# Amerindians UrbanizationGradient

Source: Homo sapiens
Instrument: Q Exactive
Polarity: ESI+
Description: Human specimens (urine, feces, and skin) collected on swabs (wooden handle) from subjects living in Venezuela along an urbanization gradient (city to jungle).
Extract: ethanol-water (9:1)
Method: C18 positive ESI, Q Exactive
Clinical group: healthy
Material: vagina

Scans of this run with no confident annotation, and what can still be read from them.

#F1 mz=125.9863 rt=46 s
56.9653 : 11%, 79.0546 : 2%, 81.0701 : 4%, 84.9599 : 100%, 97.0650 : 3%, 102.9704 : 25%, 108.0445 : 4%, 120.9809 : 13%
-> Probably not a sample metabolite as such: calcium adduct ion, CaC3H4NO2+.

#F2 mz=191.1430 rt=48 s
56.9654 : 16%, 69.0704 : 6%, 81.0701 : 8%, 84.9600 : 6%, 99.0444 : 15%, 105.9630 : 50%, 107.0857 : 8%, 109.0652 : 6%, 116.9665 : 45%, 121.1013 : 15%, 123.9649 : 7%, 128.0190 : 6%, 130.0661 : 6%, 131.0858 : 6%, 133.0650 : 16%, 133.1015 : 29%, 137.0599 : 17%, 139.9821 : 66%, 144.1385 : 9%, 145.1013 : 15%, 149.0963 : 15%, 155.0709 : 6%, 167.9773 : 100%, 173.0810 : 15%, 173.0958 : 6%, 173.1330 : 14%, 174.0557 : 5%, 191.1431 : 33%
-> The ion is C13H19O+. This scan alone may not settle the call. Some main peaks are unassigned, so the spectrum may be mixed.

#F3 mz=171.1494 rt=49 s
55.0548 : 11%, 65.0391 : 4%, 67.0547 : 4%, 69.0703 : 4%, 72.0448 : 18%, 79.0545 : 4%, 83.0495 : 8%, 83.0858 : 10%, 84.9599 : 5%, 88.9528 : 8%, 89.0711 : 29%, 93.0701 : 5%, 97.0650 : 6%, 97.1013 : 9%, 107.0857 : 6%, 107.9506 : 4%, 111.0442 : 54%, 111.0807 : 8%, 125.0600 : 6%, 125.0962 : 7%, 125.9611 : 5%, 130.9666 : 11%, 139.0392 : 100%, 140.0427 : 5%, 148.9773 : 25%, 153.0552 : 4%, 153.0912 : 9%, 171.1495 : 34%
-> Best ion formula, uncertain: C9H19N2O+. Some main peaks are unassigned, so the spectrum may be mixed.

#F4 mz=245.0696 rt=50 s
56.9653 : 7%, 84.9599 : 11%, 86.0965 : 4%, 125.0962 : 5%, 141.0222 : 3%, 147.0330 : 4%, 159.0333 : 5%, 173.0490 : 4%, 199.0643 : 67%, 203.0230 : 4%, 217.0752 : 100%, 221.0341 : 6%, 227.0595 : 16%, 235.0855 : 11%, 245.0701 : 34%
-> Reads as metal adduct ion.

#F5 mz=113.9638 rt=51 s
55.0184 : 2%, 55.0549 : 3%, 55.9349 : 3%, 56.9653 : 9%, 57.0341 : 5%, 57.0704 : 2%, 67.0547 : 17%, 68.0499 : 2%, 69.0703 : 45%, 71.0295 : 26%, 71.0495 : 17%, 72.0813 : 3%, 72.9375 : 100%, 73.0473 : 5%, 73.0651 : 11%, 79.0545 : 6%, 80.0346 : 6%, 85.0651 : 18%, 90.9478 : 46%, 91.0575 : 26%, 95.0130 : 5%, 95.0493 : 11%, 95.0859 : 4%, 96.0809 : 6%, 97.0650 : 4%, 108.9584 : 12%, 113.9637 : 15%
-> Probably not a sample metabolite as such: iron adduct ion, FeC2H4NO+. This scan alone may not settle the call.

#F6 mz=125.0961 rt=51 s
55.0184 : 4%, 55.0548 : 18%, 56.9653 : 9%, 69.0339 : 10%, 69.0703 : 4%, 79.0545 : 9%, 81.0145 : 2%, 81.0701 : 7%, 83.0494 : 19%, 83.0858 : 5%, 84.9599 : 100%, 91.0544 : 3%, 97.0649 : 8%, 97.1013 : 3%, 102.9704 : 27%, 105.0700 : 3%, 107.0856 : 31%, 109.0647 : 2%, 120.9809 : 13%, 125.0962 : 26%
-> Likely formula C8H12O ([M+H]+, ion C8H13O+). Some main peaks are unassigned, so the spectrum may be mixed.

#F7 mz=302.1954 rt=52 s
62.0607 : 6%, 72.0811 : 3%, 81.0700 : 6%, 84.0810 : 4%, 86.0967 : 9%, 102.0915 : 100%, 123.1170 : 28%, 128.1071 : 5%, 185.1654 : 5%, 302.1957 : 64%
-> Tentatively CC1(C)CC(OC(=O)CCC(=O)O)CC(C)(C)N1CCO (C15H27NO5, [M+H]+).
Assigned peaks: 302.1957 precursor; 128.1071 C7H14NO+; 123.1170 C9H15+; 102.0915 C5H12NO+; 86.0967 C5H12N+; 81.0700 C6H9+; 62.0607 C2H8NO+
Chance of each structure for C15H27NO5 [M+H]+: CC1(C)CC(OC(=O)CCC(=O)O)CC(C)(C)N1CCO (64%); CC1(C)CC(O)CC(C)(C)N1CCOC(=O)CCC(=O)O (5%); CCON1C(C)(C)CC(OC(=O)CCC(=O)O)CC1(C)C (4%); CC(O)N1C(C)(C)CC(OC(=O)CCC(=O)O)CC1(C)C (3%); not listed (24%)

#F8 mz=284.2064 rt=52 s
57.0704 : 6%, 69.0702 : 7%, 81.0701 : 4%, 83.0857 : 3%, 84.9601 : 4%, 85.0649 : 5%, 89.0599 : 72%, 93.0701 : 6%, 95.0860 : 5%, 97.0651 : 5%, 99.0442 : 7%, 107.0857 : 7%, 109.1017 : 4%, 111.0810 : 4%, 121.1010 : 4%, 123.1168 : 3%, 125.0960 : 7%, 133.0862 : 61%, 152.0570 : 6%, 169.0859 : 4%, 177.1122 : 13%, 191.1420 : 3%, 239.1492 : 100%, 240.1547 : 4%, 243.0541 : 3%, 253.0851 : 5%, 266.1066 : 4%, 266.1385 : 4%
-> Likely formula C12H26O6 ([M+NH4]+, ion C12H30NO6+). Likely class: Organooxygen compounds.
Assigned peaks: 239.1492 C10H23O6+ (C2H7N lost); 111.0810 C7H11O+; 107.0857 C8H11+; 99.0442 C5H7O2+; 97.0651 C6H9O+; 95.0860 C7H11+; 93.0701 C7H9+; 89.0599 C4H9O2+; 85.0649 C5H9O+; 81.0701 C6H9+; 69.0702 C5H9+; 57.0704 C4H9+
Chance of each structure for C12H26O6 [M+NH4]+: 3,6,9,12,15-Pentaoxaheptadecan-1-ol, CCOCCOCCOCCOCCOCCO (30%); not listed (70%)

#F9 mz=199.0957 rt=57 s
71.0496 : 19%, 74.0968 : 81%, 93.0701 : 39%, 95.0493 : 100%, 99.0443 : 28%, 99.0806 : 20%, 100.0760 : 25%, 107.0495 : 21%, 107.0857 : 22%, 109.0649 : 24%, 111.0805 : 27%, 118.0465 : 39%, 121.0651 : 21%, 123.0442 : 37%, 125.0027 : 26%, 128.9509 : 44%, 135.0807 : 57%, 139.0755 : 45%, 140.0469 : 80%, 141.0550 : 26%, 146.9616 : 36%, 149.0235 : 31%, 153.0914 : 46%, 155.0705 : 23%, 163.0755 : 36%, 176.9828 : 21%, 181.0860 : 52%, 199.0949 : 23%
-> Likely formula C10H14O4 ([M+H]+, ion C10H15O4+). This scan alone may not settle the call.
Assigned peaks: 199.0949 precursor; 181.0860 C10H13O3+ (H2O lost); 163.0755 C10H11O2+ (2 H2O lost); 155.0705 C8H11O3+ (C2H4O lost); 153.0914 C9H13O2+ (CH2O2 lost); 141.0550 C7H9O3+ (C3H6O lost); 140.0469 C7H8O3+•; 139.0755 C8H11O2+ (C2H4O2 lost); 135.0807 C9H11O+ (CH2O2 + H2O lost); 123.0442 C7H7O2+ (C3H8O2 lost); 121.0651 C8H9O+ (C2H6O3 lost); 111.0805 C7H11O+ (C3H4O3 lost); 109.0649 C7H9O+ (C3H6O3 lost); 107.0857 C8H11+ (C2H4O4 lost); 107.0495 C7H7O+ (C3H8O3 lost); 99.0806 C6H11O+; 99.0443 C5H7O2+; 95.0493 C6H7O+; 93.0701 C7H9+; 71.0496 C4H7O+

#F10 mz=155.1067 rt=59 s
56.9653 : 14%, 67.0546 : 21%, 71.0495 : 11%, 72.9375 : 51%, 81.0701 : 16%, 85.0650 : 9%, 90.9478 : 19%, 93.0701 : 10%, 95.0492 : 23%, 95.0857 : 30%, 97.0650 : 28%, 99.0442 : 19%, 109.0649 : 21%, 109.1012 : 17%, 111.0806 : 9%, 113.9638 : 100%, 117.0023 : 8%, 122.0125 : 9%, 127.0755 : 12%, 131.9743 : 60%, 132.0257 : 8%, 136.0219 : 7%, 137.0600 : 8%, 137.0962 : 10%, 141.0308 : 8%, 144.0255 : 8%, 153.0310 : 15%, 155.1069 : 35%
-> Likely formula C9H14O2 ([M+H]+, ion C9H15O2+). Some main peaks are unassigned, so the spectrum may be mixed.

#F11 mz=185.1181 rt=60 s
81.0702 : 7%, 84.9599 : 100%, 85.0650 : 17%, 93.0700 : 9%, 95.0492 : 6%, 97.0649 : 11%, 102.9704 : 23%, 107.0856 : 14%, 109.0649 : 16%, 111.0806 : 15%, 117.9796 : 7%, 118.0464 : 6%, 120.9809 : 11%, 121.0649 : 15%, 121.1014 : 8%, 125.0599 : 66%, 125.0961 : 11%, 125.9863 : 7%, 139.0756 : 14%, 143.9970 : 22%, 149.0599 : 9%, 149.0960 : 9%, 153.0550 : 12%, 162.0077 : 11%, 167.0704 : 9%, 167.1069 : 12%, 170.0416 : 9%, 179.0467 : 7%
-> Likely formula C10H16O3 ([M+H]+, ion C10H17O3+).
Assigned peaks: 167.1069 C10H15O2+ (H2O lost); 149.0960 C10H13O+ (2 H2O lost); 139.0756 C8H11O2+ (C2H6O lost); 125.0599 C7H9O2+ (C3H8O lost); 121.0649 C8H9O+ (C2H8O2 lost); 111.0806 C7H11O+ (C3H6O2 lost); 109.0649 C7H9O+ (C3H8O2 lost); 107.0856 C8H11+ (C2H6O3 lost); 97.0649 C6H9O+ (C4H8O2 lost); 95.0492 C6H7O+ (C4H10O2 lost); 93.0700 C7H9+ (C3H8O3 lost); 85.0650 C5H9O+; 81.0702 C6H9+

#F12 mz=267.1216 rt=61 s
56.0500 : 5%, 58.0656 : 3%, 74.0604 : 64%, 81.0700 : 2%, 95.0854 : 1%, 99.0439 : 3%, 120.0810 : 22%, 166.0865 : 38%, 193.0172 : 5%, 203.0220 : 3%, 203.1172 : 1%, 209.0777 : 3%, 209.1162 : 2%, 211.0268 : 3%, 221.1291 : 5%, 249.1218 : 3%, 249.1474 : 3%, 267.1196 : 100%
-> Fragments with one fitting formula: 120.0810 C8H10N+, 74.0604 C3H8NO+, 56.0500 C3H6N+. Possible markers: 120.0810 (phenylalanine immonium).

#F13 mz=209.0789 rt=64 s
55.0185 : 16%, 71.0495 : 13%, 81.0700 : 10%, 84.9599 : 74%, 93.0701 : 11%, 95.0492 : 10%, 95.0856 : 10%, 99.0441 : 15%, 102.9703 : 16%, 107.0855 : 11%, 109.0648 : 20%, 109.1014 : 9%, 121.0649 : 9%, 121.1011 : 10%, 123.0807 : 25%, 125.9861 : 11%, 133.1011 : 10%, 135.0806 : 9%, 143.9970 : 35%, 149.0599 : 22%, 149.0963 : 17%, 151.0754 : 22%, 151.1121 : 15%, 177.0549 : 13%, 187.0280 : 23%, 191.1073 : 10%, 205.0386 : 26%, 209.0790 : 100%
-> The ion is C9H14NaO4+. Another ion of the same compound would help confirm this.

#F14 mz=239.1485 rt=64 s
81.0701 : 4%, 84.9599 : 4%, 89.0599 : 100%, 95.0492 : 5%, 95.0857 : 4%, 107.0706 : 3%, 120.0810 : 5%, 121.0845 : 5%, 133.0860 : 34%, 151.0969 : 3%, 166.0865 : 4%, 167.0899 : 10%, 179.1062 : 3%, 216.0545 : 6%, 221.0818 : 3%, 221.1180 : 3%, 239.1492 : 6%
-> Tentatively pentaethylene glycol, OCCOCCOCCOCCOCCO (C10H22O6, [M+H]+).
Assigned peaks: 239.1492 precursor; 95.0492 C6H7O+; 89.0599 C4H9O2+
Chance of each structure for C10H22O6 [M+H]+: pentaethylene glycol, OCCOCCOCCOCCOCCO (52%); 4-[2-[2-(2-hydroxyethoxy)ethoxy]ethoxy]butane-1,3-diol, OCCOCCOCCOCC(O)CCO (3%); not listed (45%)

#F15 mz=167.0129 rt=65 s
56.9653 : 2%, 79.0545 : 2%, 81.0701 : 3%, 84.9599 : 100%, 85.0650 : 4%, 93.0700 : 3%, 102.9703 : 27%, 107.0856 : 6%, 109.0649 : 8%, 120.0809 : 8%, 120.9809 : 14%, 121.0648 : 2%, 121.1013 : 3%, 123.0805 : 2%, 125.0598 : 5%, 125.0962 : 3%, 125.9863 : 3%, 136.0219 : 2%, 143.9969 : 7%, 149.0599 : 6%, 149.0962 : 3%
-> Reads as inorganic or metal-containing ion.

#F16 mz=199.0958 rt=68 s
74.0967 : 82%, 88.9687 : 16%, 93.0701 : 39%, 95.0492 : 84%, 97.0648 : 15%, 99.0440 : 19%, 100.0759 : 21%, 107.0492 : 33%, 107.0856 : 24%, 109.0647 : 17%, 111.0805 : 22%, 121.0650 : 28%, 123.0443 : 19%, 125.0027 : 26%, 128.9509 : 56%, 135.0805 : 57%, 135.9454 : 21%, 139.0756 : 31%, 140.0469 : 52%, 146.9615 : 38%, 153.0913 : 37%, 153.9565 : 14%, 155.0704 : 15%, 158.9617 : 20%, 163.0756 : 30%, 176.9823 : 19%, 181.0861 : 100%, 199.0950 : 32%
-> The ion is C10H15O4+. This scan alone may not settle the call.
Assigned peaks: 199.0950 precursor; 181.0861 C10H13O3+ (H2O lost); 163.0756 C10H11O2+ (2 H2O lost); 155.0704 C8H11O3+ (C2H4O lost); 153.0913 C9H13O2+ (CH2O2 lost); 140.0469 C7H8O3+•; 139.0756 C8H11O2+ (C2H4O2 lost); 135.0805 C9H11O+ (CH2O2 + H2O lost); 123.0443 C7H7O2+ (C3H8O2 lost); 121.0650 C8H9O+ (C2H6O3 lost); 111.0805 C7H11O+ (C3H4O3 lost); 109.0647 C7H9O+ (C3H6O3 lost); 107.0856 C8H11+ (C2H4O4 lost); 107.0492 C7H7O+ (C3H8O3 lost); 99.0440 C5H7O2+; 97.0648 C6H9O+; 95.0492 C6H7O+; 93.0701 C7H9+

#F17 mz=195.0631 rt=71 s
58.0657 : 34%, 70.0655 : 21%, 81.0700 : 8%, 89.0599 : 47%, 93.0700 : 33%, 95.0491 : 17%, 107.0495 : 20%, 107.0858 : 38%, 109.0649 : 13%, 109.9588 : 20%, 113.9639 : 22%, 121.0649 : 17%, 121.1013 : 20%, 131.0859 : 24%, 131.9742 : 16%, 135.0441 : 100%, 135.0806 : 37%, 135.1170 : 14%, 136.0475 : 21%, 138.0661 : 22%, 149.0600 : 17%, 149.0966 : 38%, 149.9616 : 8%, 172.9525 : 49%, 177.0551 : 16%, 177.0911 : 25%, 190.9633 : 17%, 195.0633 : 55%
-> Fragments with one fitting formula: 138.0661 C6H8N3O+, 93.0700 C7H9+, 89.0599 C4H9O2+, 81.0700 C6H9+, 58.0657 C3H8N+. Possible markers: 89.0599 (polyethylene glycol unit).

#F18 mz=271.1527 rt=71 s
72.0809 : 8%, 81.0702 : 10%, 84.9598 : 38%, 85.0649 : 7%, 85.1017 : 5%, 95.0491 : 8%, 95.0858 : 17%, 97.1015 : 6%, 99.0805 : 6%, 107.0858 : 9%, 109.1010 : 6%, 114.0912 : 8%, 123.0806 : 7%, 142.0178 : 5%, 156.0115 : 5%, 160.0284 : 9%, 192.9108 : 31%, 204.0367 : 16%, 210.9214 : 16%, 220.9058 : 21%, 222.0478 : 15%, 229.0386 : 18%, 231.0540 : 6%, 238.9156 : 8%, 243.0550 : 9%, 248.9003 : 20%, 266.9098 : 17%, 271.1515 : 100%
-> Best ion formula, uncertain: C12H24NaO5+. This scan alone may not settle the call. Some main peaks are unassigned, so the spectrum may be mixed.

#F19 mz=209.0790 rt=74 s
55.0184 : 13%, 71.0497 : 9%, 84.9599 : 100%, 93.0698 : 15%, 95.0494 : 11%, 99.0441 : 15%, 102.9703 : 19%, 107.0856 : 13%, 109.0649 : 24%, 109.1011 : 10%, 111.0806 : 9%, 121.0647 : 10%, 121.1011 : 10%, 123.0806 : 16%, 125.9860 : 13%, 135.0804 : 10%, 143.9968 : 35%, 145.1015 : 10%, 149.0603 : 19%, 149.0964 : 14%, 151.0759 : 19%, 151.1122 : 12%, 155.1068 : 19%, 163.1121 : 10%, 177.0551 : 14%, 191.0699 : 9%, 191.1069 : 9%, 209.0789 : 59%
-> The ion is C9H14NaO4+. Another ion of the same compound would help confirm this.
